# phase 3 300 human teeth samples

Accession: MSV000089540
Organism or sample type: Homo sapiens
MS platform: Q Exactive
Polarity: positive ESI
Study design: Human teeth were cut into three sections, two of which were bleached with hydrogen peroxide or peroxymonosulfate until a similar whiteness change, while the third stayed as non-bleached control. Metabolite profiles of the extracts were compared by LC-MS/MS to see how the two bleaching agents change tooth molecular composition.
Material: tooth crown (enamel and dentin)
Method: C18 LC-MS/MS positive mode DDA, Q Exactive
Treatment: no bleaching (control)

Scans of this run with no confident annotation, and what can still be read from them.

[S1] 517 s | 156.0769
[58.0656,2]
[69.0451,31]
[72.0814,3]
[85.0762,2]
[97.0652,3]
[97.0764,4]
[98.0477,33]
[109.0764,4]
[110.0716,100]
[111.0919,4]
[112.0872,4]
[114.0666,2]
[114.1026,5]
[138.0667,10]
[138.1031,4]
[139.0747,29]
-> Likely histidine, NC(Cc1c[nH]cn1)C(=O)O (C6H9N3O2, [M+H]+).
Candidates for C6H9N3O2 [M+H]+, with the chance of each: histidine, NC(Cc1c[nH]cn1)C(=O)O (0.78) | other (0.22)
Annotated peaks: 69.0451 C3H5N2+ (C3H5NO2 lost) | 97.0764 C5H9N2+ (CHNO2 lost) | 110.0716 C5H8N3+ histidine immonium | 138.0667 C6H8N3O+ (H2O lost) | 139.0747 C6H9N3O+•

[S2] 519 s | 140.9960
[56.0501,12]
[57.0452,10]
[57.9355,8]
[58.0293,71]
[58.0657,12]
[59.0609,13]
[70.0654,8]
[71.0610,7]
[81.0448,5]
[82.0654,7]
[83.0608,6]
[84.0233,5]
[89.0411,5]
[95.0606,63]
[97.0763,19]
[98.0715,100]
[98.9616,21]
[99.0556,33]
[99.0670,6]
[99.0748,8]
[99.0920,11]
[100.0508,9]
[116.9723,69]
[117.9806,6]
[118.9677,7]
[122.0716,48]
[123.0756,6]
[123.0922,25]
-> Unknown.

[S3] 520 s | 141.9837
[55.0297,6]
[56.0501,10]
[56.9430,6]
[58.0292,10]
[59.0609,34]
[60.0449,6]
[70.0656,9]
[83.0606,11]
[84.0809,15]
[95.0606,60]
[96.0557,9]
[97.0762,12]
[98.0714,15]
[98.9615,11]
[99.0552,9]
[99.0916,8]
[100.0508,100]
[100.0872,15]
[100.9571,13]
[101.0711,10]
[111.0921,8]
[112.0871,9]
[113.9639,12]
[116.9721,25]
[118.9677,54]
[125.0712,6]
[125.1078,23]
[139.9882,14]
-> Unassigned.

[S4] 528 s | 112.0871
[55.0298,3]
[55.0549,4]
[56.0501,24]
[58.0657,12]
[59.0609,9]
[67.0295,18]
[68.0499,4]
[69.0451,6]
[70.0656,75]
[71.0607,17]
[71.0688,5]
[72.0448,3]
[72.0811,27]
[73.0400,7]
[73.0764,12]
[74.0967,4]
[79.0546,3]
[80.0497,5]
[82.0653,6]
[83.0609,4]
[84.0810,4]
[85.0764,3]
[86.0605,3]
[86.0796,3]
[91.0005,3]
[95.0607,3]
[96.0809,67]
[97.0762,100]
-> Ion C5H10N3+, likely [M+H]+ of C5H9N3; structure open.
Annotated peaks: 56.0501 C3H6N+ (C2H4N2 lost) | 58.0657 C3H8N+ (C2H2N2 lost) | 59.0609 C2H7N2+ (C3H3N lost) | 67.0295 C3H3N2+ (C2H7N lost) | 68.0499 C4H6N+ (CH4N2 lost) | 69.0451 C3H5N2+ (C2H5N lost) | 70.0656 C4H8N+ (CH2N2 lost) | 71.0607 C3H7N2+ (C2H3N lost) | 72.0811 C4H10N+ (CN2 lost) | 73.0764 C3H9N2+ (C2HN lost)

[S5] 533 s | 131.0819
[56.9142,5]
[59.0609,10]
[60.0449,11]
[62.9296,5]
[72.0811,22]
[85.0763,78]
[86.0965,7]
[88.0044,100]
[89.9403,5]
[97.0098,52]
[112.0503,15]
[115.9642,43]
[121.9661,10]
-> Ion formula probably C5H11N2O2+. Some main peaks are unassigned, so the spectrum may be mixed.

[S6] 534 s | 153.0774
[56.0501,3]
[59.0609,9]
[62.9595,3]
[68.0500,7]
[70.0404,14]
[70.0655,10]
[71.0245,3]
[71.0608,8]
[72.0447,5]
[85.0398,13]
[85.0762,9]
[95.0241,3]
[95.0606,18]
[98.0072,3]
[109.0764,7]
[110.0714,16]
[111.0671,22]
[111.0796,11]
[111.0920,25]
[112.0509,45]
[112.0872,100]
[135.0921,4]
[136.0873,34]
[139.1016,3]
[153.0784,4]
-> Ion formula probably C6H9N4O+.

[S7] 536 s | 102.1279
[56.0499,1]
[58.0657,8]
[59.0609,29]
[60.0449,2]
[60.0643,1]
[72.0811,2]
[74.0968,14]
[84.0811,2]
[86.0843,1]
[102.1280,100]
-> The ion is C6H16N+.

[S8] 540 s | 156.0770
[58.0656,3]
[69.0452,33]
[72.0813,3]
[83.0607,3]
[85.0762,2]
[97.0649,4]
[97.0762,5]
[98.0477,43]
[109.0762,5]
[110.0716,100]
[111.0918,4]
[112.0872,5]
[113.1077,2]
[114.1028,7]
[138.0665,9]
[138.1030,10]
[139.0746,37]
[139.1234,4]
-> Likely histidine, NC(Cc1c[nH]cn1)C(=O)O (C6H9N3O2, [M+H]+).
Candidates for C6H9N3O2 [M+H]+, with the chance of each: histidine, NC(Cc1c[nH]cn1)C(=O)O (0.78) | other (0.22)
Annotated peaks: 69.0452 C3H5N2+ (C3H5NO2 lost) | 97.0762 C5H9N2+ (CHNO2 lost) | 110.0716 C5H8N3+ histidine immonium | 112.0872 C5H10N3+ (CO2 lost) | 138.0665 C6H8N3O+ (H2O lost) | 139.0746 C6H9N3O+•

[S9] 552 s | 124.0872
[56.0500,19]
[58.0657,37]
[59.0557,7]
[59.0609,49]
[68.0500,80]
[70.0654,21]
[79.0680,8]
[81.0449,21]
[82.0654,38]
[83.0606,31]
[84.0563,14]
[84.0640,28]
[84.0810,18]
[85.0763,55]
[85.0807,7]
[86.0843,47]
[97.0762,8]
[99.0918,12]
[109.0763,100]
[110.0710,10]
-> The ion is C6H10N3+.
Annotated peaks: 56.0500 C3H6N+ (C3H4N2 lost) | 58.0657 C3H8N+ (C3H2N2 lost) | 59.0609 C2H7N2+ (C4H3N lost) | 68.0500 C4H6N+ (C2H4N2 lost) | 70.0654 C4H8N+ (C2H2N2 lost) | 81.0449 C4H5N2+ (C2H5N lost) | 82.0654 C5H8N+ (CH2N2 lost) | 83.0606 C4H7N2+ (C2H3N lost) | 84.0563 C3H6N3+ (C3H4 lost) | 84.0810 C5H10N+ (CN2 lost) | 85.0763 C4H9N2+ (C2HN lost) | 97.0762 C5H9N2+ (HCN lost) | 110.0710 C5H8N3+ (CH2 lost)

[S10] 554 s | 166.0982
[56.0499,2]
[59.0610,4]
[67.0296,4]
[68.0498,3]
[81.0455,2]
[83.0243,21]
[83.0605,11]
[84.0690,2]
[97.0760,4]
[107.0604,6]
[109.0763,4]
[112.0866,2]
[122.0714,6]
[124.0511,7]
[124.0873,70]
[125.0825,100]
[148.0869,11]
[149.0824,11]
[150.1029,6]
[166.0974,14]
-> Ion C8H12N3O+, likely [M+H]+ of C8H11N3O; structure open.
Candidates for C8H11N3O [M+H]+, with the chance of each: N-(2,5-dimethylpyrimidin-4-yl)acetamide, CC(=O)Nc1nc(C)ncc1C (in silico) (0.09) | CC(=O)Nc1cnc(C)nc1C (in silico) (0.04) | CC(=O)Nc1nc(C)cnc1C (in silico) (0.04) | other (0.83)
Annotated peaks: 83.0243 C3H3N2O+ (C5H9N lost) | 83.0605 C4H7N2+ (C4H5NO lost) | 107.0604 C6H7N2+ (C2H5NO lost) | 122.0714 C6H8N3+ (C2H4O lost) | 124.0511 C5H6N3O+ (C3H6 lost) | 124.0873 C6H10N3+ (C2H2O lost) | 148.0869 C8H10N3+ (H2O lost) | 166.0974 C8H12N3O+ precursor

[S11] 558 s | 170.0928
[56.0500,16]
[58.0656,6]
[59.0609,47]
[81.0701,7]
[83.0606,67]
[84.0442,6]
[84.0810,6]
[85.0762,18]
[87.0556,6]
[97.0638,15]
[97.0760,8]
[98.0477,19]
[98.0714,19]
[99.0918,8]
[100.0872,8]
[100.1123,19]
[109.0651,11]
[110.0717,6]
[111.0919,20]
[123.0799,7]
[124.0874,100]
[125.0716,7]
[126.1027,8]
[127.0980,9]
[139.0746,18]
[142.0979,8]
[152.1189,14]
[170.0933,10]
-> Ion C7H12N3O2+, likely [M+H]+ of C7H11N3O2; structure open.
Annotated peaks: 56.0500 C3H6N+ (C4H6N2O2 lost) | 58.0656 C3H8N+ (C4H4N2O2 lost) | 59.0609 C2H7N2+ (C5H5NO2 lost) | 81.0701 C6H9+ (CH3N3O2 lost) | 83.0606 C4H7N2+ (C3H5NO2 lost) | 84.0442 C4H6NO+ (C3H6N2O lost) | 84.0810 C5H10N+ (C2H2N2O2 lost) | 85.0762 C4H9N2+ (C3H3NO2 lost) | 87.0556 C3H7N2O+ (C4H5NO lost) | 97.0760 C5H9N2+ (C2H3NO2 lost) | 98.0714 C4H8N3+ (C3H4O2 lost) | 99.0918 C5H11N2+ (C2HNO2 lost) | 100.0872 C4H10N3+ (C3H2O2 lost) | 110.0717 C5H8N3+ (C2H4O2 lost) | 111.0919 C6H11N2+ (CHNO2 lost) | 124.0874 C6H10N3+ (CH2O2 lost) | 125.0716 C6H9N2O+ (CH3NO lost) | 126.1027 C6H12N3+ (CO2 lost) | 139.0746 C6H9N3O+• | 142.0979 C6H12N3O+ (CO lost) | 170.0933 C7H12N3O2+ precursor

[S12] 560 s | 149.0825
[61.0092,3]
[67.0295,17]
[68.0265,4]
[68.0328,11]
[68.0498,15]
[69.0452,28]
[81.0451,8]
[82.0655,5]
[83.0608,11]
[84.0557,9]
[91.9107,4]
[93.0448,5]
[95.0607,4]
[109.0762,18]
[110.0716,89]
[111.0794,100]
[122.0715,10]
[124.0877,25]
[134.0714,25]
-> Ion formula probably C7H9N4+.
Annotated peaks: 67.0295 C3H3N2+ (C4H6N2 lost) | 68.0498 C4H6N+ (C3H3N3 lost) | 69.0452 C3H5N2+ (C4H4N2 lost) | 81.0451 C4H5N2+ (C3H4N2 lost) | 82.0655 C5H8N+ (C2HN3 lost) | 83.0608 C4H7N2+ (C3H2N2 lost) | 84.0557 C3H6N3+ (C4H3N lost) | 93.0448 C5H5N2+ (C2H4N2 lost) | 95.0607 C5H7N2+ (C2H2N2 lost) | 109.0762 C6H9N2+ (CN2 lost) | 110.0716 C5H8N3+ (C2HN lost) | 122.0715 C6H8N3+ (HCN lost)

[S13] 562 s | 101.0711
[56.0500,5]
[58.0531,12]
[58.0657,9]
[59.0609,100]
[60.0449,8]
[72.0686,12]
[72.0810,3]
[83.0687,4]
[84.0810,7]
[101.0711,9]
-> Ion C4H9N2O+, likely [M+H]+ of C4H8N2O; structure open.
Annotated peaks: 56.0500 C3H6N+ (CH3NO lost) | 58.0657 C3H8N+ (HNCO lost) | 59.0609 C2H7N2+ (C2H2O lost) | 60.0449 C2H6NO+ (C2H3N lost) | 101.0711 C4H9N2O+ precursor

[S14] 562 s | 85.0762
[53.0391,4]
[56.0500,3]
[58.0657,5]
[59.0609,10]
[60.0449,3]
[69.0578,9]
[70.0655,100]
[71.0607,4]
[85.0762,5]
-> Ion C4H9N2+, likely [M+H]+ of C4H8N2; structure open.

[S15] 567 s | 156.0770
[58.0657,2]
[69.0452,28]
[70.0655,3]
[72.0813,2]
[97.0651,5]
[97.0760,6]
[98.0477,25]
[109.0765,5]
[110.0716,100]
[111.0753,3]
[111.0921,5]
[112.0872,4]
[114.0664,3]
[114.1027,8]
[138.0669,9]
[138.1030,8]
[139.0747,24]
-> Likely histidine, NC(Cc1c[nH]cn1)C(=O)O (C6H9N3O2, [M+H]+).
Candidates for C6H9N3O2 [M+H]+, with the chance of each: histidine, NC(Cc1c[nH]cn1)C(=O)O (0.78) | other (0.22)
Annotated peaks: 69.0452 C3H5N2+ (C3H5NO2 lost) | 97.0760 C5H9N2+ (CHNO2 lost) | 110.0716 C5H8N3+ histidine immonium | 112.0872 C5H10N3+ (CO2 lost) | 138.0669 C6H8N3O+ (H2O lost) | 139.0747 C6H9N3O+•

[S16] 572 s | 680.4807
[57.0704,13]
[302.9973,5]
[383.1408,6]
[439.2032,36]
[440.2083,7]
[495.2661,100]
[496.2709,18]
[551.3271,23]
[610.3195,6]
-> [M+NH4]+ of C42H63O4P; a weak lead is Tris(2,4-di-tert-butylphenyl)phosphate, CC(C)(C)c1ccc(OP(=O)(Oc2ccc(C(C)(C)C)cc2C(C)(C)C)Oc2ccc(C(C)(C)C)cc2C(C)(C)C)c(C(C)(C)C)c1 or something close to it.
Candidates for C42H63O4P [M+NH4]+, with the chance of each: Tris(2,4-di-tert-butylphenyl)phosphate, CC(C)(C)c1ccc(OP(=O)(Oc2ccc(C(C)(C)C)cc2C(C)(C)C)Oc2ccc(C(C)(C)C)cc2C(C)(C)C)c(C(C)(C)C)c1 (0.47) | tris(3,5-ditert-butylphenyl) phosphate, CC(C)(C)c1cc(OP(=O)(Oc2cc(C(C)(C)C)cc(C(C)(C)C)c2)Oc2cc(C(C)(C)C)cc(C(C)(C)C)c2)cc(C(C)(C)C)c1 (0.03) | other (0.50)
Annotated peaks: 57.0704 C4H9+ | 383.1408 C22H24O4P+ | 439.2032 C26H32O4P+ | 495.2661 C30H40O4P+ (C12H27N lost)

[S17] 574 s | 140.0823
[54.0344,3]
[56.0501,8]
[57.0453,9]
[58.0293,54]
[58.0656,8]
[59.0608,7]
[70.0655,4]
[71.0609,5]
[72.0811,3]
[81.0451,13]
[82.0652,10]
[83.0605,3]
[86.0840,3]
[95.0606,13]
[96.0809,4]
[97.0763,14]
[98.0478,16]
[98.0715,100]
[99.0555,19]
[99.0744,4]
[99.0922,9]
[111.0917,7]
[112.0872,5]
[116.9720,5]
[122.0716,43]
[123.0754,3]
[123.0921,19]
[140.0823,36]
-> Ion C6H10N3O+, likely [M+H]+ of C6H9N3O; structure open.
Annotated peaks: 56.0501 C3H6N+ (C3H4N2O lost) | 57.0453 C2H5N2+ (C4H5NO lost) | 58.0293 C2H4NO+ (C4H6N2 lost) | 58.0656 C3H8N+ (C3H2N2O lost) | 59.0608 C2H7N2+ (C4H3NO lost) | 71.0609 C3H7N2+ (C3H3NO lost) | 81.0451 C4H5N2+ (C2H5NO lost) | 82.0652 C5H8N+ (CH2N2O lost) | 95.0606 C5H7N2+ (CH3NO lost) | 97.0763 C5H9N2+ (HNCO lost) | 98.0715 C4H8N3+ (C2H2O lost) | 99.0555 C4H7N2O+ (C2H3N lost) | 112.0872 C5H10N3+ (CO lost) | 122.0716 C6H8N3+ (H2O lost) | 140.0823 C6H10N3O+ precursor

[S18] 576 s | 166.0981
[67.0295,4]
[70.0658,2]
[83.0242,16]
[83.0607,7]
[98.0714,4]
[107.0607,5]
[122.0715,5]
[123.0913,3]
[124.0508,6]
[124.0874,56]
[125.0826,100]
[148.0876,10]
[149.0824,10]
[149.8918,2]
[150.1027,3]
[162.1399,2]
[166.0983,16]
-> Ion formula probably C8H12N3O+. A better scan would help confirm this.

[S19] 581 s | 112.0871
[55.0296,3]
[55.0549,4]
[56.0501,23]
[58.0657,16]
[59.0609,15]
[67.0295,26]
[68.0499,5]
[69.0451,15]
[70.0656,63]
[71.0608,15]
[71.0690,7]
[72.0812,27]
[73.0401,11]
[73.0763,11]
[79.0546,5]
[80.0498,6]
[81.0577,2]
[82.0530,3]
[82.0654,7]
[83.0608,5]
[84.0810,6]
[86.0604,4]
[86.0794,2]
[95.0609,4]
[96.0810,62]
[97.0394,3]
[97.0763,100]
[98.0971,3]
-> Ion C5H10N3+, likely [M+H]+ of C5H9N3; structure open.
Annotated peaks: 56.0501 C3H6N+ (C2H4N2 lost) | 58.0657 C3H8N+ (C2H2N2 lost) | 59.0609 C2H7N2+ (C3H3N lost) | 67.0295 C3H3N2+ (C2H7N lost) | 68.0499 C4H6N+ (CH4N2 lost) | 69.0451 C3H5N2+ (C2H5N lost) | 70.0656 C4H8N+ (CH2N2 lost) | 71.0608 C3H7N2+ (C2H3N lost) | 72.0812 C4H10N+ (CN2 lost) | 73.0763 C3H9N2+ (C2HN lost) | 83.0608 C4H7N2+ (CH3N lost)
